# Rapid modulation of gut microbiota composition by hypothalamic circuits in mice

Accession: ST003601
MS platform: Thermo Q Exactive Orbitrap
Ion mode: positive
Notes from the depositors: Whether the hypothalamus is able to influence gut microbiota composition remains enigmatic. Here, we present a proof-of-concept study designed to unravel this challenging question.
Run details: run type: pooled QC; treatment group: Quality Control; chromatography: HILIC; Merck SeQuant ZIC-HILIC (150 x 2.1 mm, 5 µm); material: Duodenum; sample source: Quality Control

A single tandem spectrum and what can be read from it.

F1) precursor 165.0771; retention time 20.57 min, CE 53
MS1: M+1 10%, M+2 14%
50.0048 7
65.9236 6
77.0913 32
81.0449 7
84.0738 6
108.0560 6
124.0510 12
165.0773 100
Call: Ion formula C7H9N4O+; adduct and structure open. A better scan would help confirm this.
